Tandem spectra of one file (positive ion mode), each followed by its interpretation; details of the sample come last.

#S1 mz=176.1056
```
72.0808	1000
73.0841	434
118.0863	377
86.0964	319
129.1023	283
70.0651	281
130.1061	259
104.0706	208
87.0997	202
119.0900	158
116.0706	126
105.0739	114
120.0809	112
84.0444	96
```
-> Ion formula probably C11H14NO+. Some main peaks are unassigned, so the spectrum may be mixed. Retention 1.0 min.

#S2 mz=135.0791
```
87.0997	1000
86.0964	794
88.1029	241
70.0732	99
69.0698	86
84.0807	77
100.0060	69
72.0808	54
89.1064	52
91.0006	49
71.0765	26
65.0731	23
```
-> Low-mass fragments fit 86.0964 C5H12N+, 72.0808 C4H10N+, 69.0698 C5H9+. Retention 1.0 min.

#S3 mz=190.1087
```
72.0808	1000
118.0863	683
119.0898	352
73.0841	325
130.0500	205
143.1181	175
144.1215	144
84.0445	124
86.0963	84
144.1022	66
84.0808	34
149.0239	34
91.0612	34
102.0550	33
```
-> Ion formula probably C9H12N5+. This ion alone may not settle the call. Some main peaks are unassigned, so the spectrum may be mixed. Retention 1.0 min.

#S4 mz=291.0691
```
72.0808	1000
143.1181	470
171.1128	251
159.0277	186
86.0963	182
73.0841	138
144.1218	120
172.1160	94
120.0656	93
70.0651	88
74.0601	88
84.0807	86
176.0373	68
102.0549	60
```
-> [M+Na]+ of C10H12N4O5; best candidate, uncertain: Inosine, O=c1nc[nH]c2c1ncn2C1OC(CO)C(O)C1O. This scan alone may not settle the call. (p = 0.58). Retention 1.1 min.
Peak formulas, by exact mass: 159.0277: C5H4N4NaO+ loss of C5H8O4; 120.0656: C4H10NO3+ loss of C6H2N3NaO2; 102.0549: C4H8NO2+ loss of C6H4N3NaO3; 84.0807: C5H10N+; 74.0601: C3H8NO+; 72.0808: C4H10N+; 70.0651: C4H8N+
Structure candidates for C10H12N4O5 [M+Na]+, most likely first: Inosine, O=c1nc[nH]c2c1ncn2C1OC(CO)C(O)C1O 0.58; 2-(hydroxymethyl)-5-(7H-purin-6-yloxy)oxolane-3,4-diol, OCC1OC(Oc2ncnc3nc[nH]c23)C(O)C1O 0.03; something else 0.39

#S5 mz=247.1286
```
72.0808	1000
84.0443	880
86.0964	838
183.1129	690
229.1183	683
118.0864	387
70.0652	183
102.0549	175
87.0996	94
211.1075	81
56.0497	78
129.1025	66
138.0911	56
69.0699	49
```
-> Tentatively H-glu-val-oh, CC(C)C(NC(=O)C(N)CCC(=O)O)C(=O)O or a related isomer (C10H18N2O5, [M+H]+). Class: Carboxylic acids and derivatives. (p = 0.65). Retention 1.1 min.
Peak formulas, by exact mass: 229.1183: C10H17N2O4+ loss of H2O; 211.1075: C10H15N2O3+ loss of 2 H2O; 183.1129: C9H15N2O2+ loss of CH2O2 + H2O; 138.0911: C8H12NO+ loss of C2H7NO4; 129.1025: C6H13N2O+ loss of C4H6O4; 118.0864: C5H12NO2+ loss of C5H7NO3; 102.0549: C4H8NO2+ loss of C6H11NO3; 86.0964: C5H12N+ loss of C5H7NO5; 84.0443: C4H6NO+ loss of C6H13NO4; 72.0808: C4H10N+ loss of C6H9NO5; 70.0652: C4H8N+ loss of C6H11NO5; 69.0699: C5H9+ loss of C5H10N2O5; 56.0497: C3H6N+ loss of C7H13NO5
Structure candidates for C10H18N2O5 [M+H]+, most likely first: H-glu-val-oh, CC(C)C(NC(=O)C(N)CCC(=O)O)C(=O)O 0.65; gamma-glutamylvaline, CC(C)C(NC(=O)CCC(N)C(=O)O)C(=O)O 0.04; something else 0.31

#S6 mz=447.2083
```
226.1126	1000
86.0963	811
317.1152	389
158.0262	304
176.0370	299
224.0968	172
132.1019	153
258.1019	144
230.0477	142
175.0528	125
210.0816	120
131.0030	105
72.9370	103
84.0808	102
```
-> Likely iron adduct ion: FeC18H39N4O3S+. (p = 0.52). Retention 1.1 min.

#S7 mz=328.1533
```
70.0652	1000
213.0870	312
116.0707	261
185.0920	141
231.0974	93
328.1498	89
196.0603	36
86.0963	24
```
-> Formula candidates: C11H26N3O6S+, score 0.70. The first would be C11H25N3O6S as [M+H]+. Under C11H26N3O6S+: fragment formulas: 231.0974 C9H15N2O5+, 213.0870 C9H13N2O4+, 185.0920 C8H13N2O3+, 116.0707 C5H10NO2+, 70.0652 C4H8N+. Retention 1.1 min.

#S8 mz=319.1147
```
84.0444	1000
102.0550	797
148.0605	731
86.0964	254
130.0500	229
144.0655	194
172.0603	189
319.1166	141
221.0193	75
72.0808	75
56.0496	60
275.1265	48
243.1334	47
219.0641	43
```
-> Tentatively CC(=O)NC(CCC(=O)O)C(=O)NC(CCC(=O)O)C(=O)O or a related isomer (C12H18N2O8, [M+H]+). Class: Carboxylic acids and derivatives. (p = 0.67). Retention 1.1 min.
Peak formulas, by exact mass: 319.1166: C12H19N2O8+ precursor; 221.0193: C9H5N2O5+ loss of C3H14O3; 172.0603: C7H10NO4+ loss of C5H9NO4; 148.0605: C5H10NO4+ loss of C7H9NO4; 144.0655: C6H10NO3+ loss of C6H9NO5; 130.0500: C5H8NO3+ loss of C7H11NO5; 102.0550: C4H8NO2+; 86.0964: C5H12N+; 84.0444: C4H6NO+; 72.0808: C4H10N+; 56.0496: C3H6N+
Structure candidates for C12H18N2O8 [M+H]+, most likely first: CC(=O)NC(CCC(=O)O)C(=O)NC(CCC(=O)O)C(=O)O 0.67; something else 0.33

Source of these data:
Source: Mus musculus
Mass spectrometer: Q Exactive
This injection: material: ileum; extract: 70% methanol
Dataset: BAAT knockout mouse metabolome
